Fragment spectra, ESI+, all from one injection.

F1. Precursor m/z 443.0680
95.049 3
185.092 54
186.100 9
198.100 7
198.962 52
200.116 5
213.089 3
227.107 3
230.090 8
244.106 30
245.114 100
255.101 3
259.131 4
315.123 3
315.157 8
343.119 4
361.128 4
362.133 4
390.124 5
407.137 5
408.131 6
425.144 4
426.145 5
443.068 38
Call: Tentative formulas, best first: C18H20ClN2O7S+ (score 0.14, explains 64%). Elutes at 3.4 min.

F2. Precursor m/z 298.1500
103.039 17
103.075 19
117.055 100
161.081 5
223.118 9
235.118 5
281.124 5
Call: Tentatively COC(=O)COCCOCCOCCOCC(=O)O (C11H20O8, [M+NH4]+). Class: Carboxylic acids and derivatives. Elutes at 3.5 min.
Assigned peaks: 103.039 C4H7O3+ loss of C7H17NO5; 103.075 C5H11O2+ loss of C6H13NO6; 117.055 C5H9O3+ loss of C6H15NO5; 161.081 C7H13O4+ loss of C4H11NO4; 223.118 C9H19O6+ loss of C2H5NO2; 235.118 C10H19O6+ loss of CH5NO2; 281.124 C11H21O8+ loss of NH3
Chance of each structure for C11H20O8 [M+NH4]+: 57% COC(=O)COCCOCCOCCOCC(=O)O; 43% other

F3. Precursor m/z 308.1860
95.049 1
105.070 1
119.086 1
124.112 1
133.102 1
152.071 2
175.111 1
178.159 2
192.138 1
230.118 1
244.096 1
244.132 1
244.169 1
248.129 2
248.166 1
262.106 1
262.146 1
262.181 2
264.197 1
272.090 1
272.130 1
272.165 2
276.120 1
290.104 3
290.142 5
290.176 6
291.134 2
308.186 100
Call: Tentative composition C17H26NO4+. Elutes at 3.5 min.
Assigned peaks: 95.049 C6H7O+; 105.070 C8H9+; 119.086 C9H11+ loss of C8H15NO4; 124.112 C8H14N+ loss of C9H12O4; 133.102 C10H13+ loss of C7H13NO4; 152.071 C8H10NO2+ loss of C9H16O2; 175.111 C12H15O+ loss of C5H11NO3; 178.159 C12H20N+ loss of C5H6O4; 192.138 C12H18NO+ loss of C5H8O3; 230.118 C14H16NO2+ loss of C3H10O2; 248.129 C14H18NO3+ loss of C3H8O; 248.166 C15H22NO2+ loss of C2H4O2; 262.181 C16H24NO2+ loss of CH2O2; 264.197 C16H26NO2+ loss of CO2; 272.165 C17H22NO2+ loss of 2 H2O; 290.176 C17H24NO3+ loss of H2O; 308.186 C17H26NO4+ (precursor)

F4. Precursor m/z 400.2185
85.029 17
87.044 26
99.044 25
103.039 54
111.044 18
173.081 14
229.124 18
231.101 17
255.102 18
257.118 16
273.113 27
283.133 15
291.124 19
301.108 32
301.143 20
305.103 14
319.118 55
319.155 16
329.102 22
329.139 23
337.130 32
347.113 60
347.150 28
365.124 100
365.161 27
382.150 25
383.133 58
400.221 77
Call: The ion is C16H34NO10+. A better scan would help confirm this. Much of the strong signal is not assigned to this ion. Elutes at 3.5 min.

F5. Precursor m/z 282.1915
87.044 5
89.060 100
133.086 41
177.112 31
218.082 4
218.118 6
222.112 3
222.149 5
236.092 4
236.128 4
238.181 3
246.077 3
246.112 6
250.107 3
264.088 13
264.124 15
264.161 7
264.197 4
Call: C12H28NO6+; most likely C12H24O6 as [M+NH4]+. No structure assigned. Elutes at 3.5 min.
Assigned peaks: 87.044 C4H7O2+ loss of C8H21NO4; 89.060 C4H9O2+ loss of C8H19NO4; 133.086 C6H13O3+ loss of C6H15NO3; 177.112 C8H17O4+ loss of C4H11NO2
Chance of each structure for C12H24O6 [M+NH4]+: 13% 18-Crown-6, C1COCCOCCOCCOCCOCCO1; 87% other

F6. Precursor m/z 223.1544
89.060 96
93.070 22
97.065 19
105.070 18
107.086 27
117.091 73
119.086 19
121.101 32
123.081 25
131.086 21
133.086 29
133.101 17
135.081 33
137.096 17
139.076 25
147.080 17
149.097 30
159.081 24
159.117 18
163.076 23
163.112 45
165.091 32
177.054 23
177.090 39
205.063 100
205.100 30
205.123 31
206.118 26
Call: By mass alone: 133.086 C6H13O3+, 117.091 C6H13O2+, 89.060 C4H9O2+. Elutes at 3.5 min.

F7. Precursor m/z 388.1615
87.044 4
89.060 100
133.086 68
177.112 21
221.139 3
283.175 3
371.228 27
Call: C17H26NO9+; most likely C17H22O9 as [M+NH4]+. No structure assigned. Elutes at 3.5 min.
Assigned peaks: 89.060 C4H9O2+; 133.086 C6H13O3+; 177.112 C8H17O4+

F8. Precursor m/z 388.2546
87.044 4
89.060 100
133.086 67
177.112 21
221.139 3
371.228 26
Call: Tentatively Octaethylene glycol, OCCOCCOCCOCCOCCOCCOCCOCCO (C16H34O9, [M+NH4]+). Class: Organooxygen compounds. Elutes at 3.5 min.
Assigned peaks: 89.060 C4H9O2+; 133.086 C6H13O3+; 177.112 C8H17O4+; 371.228 C16H35O9+ loss of NH3
Chance of each structure for C16H34O9 [M+NH4]+: 60% Octaethylene glycol, OCCOCCOCCOCCOCCOCCOCCOCCO; 40% other

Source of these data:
Source given for the study: environmental samples
Instrument: Q Exactive
Material: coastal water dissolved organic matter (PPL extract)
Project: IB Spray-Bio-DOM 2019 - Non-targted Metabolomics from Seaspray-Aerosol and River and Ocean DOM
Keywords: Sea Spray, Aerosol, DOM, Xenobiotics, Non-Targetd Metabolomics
